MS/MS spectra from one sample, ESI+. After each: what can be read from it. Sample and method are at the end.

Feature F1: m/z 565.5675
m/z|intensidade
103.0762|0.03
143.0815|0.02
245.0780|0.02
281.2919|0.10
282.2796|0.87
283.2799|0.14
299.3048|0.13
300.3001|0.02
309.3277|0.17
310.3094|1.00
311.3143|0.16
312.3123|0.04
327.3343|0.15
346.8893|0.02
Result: Likely N-[2-(hexadecanoylamino)ethyl]octadecanamide, CCCCCCCCCCCCCCCCCC(=O)NCCNC(=O)CCCCCCCCCCCCCCC or a close isomer (C36H72N2O2, [M+H]+). Class: Fatty Acyls. Estimated probability 0.73. Retention 9.6 min.
Peaks: 310.3094: C20H40NO+; 309.3277: C20H41N2+; 299.3048: C18H39N2O+; 282.2796: C18H36NO+
Ranked candidates for C36H72N2O2 [M+H]+: 0.73 N-[2-(hexadecanoylamino)ethyl]octadecanamide, CCCCCCCCCCCCCCCCCC(=O)NCCNC(=O)CCCCCCCCCCCCCCC; 0.27 none of these

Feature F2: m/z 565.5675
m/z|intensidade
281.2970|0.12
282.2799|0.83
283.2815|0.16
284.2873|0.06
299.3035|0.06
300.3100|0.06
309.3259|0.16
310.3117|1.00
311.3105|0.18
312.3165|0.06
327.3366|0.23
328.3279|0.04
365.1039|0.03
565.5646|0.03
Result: Likely N-[2-(hexadecanoylamino)ethyl]octadecanamide, CCCCCCCCCCCCCCCCCC(=O)NCCNC(=O)CCCCCCCCCCCCCCC or a close isomer (C36H72N2O2, [M+H]+). This scan alone may not settle the call. Estimated probability 0.74. Retention 9.7 min.
Peaks: 565.5646: C36H73N2O2+ (precursor); 327.3366: C20H43N2O+; 310.3117: C20H40NO+; 309.3259: C20H41N2+; 282.2799: C18H36NO+
Ranked candidates for C36H72N2O2 [M+H]+: 0.74 N-[2-(hexadecanoylamino)ethyl]octadecanamide, CCCCCCCCCCCCCCCCCC(=O)NCCNC(=O)CCCCCCCCCCCCCCC; 0.26 none of these

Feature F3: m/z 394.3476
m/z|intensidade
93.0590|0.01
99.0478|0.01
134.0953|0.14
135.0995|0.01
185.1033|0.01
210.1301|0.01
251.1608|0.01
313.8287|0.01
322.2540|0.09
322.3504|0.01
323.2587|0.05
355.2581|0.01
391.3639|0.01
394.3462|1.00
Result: Ion formula C28H44N+; adduct and structure open. This scan alone may not settle the call. Retention 9.9 min.

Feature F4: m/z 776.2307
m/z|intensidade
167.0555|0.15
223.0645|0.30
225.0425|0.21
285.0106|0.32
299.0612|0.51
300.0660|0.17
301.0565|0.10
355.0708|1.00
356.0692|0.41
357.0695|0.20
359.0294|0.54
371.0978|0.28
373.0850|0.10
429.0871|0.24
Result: Reads as siloxane background ion. Estimated probability 0.95. Retention 10.0 min.

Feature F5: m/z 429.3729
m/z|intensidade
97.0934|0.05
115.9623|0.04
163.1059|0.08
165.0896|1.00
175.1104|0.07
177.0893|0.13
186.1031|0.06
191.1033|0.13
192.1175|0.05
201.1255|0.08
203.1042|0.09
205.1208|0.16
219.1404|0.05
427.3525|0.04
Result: Ion formula C29H49O2+; adduct and structure open. Retention 10.6 min.

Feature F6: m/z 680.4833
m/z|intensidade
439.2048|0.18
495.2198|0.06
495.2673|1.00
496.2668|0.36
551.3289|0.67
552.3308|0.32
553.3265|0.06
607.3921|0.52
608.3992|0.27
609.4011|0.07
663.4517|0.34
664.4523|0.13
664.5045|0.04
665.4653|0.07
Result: [M+NH4]+ of C42H63O4P, probably Tris(2,4-di-tert-butylphenyl)phosphate, CC(C)(C)c1ccc(OP(=O)(Oc2ccc(C(C)(C)C)cc2C(C)(C)C)Oc2ccc(C(C)(C)C)cc2C(C)(C)C)c(C(C)(C)C)c1. Estimated probability 0.80. Retention 11.1 min.
Peaks: 663.4517: C42H64O4P+ (NH3 lost); 608.3992: C38H57O4P+•; 607.3921: C38H56O4P+ (C4H11N lost); 551.3289: C34H48O4P+; 495.2673: C30H40O4P+; 439.2048: C26H32O4P+
Ranked candidates for C42H63O4P [M+NH4]+: 0.80 Tris(2,4-di-tert-butylphenyl)phosphate, CC(C)(C)c1ccc(OP(=O)(Oc2ccc(C(C)(C)C)cc2C(C)(C)C)Oc2ccc(C(C)(C)C)cc2C(C)(C)C)c(C(C)(C)C)c1; 0.20 none of these

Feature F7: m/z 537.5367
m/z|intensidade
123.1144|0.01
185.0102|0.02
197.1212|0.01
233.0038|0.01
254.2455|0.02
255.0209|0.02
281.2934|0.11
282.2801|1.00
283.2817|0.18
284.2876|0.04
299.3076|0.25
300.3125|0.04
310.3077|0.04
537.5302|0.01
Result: Tentatively N-[2-(hexadecanoylamino)ethyl]hexadecanamide, CCCCCCCCCCCCCCCC(=O)NCCNC(=O)CCCCCCCCCCCCCCC or a related isomer (C34H68N2O2, [M+H]+). This scan alone may not settle the call. Estimated probability 0.69. Retention 11.3 min.
Peaks: 537.5302: C34H69N2O2+ (precursor); 282.2801: C18H36NO+
Ranked candidates for C34H68N2O2 [M+H]+: 0.69 N-[2-(hexadecanoylamino)ethyl]hexadecanamide, CCCCCCCCCCCCCCCC(=O)NCCNC(=O)CCCCCCCCCCCCCCC; 0.31 none of these

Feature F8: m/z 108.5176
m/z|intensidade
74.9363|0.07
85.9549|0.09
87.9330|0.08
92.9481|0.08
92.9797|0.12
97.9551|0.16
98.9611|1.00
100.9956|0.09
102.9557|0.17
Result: Reads as inorganic or metal-containing ion. Estimated probability 0.80. Retention 12.2 min.

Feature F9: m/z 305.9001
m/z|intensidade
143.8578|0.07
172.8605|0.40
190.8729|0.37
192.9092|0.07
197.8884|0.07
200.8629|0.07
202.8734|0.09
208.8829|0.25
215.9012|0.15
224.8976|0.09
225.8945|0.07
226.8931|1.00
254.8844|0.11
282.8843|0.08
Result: Reads as inorganic or metal-containing ion. Estimated probability 0.80. Retention 12.3 min.

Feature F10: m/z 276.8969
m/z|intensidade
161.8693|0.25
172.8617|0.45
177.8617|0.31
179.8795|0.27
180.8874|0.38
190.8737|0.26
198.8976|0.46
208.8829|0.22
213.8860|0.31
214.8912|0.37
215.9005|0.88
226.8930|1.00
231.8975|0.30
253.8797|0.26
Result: Reads as inorganic or metal-containing ion. Estimated probability 0.80. Retention 12.4 min.

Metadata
Sample origin: Homo sapiens
Instrument: maXis
Sample metadata: method: positive ESI, C18 RP-UPLC, maXis Impact, 5 uL injection; material: breast milk; extract: methanol-water (4:1); clinical group: healthy
Tags: breast milk, GNPS, SEED CMI
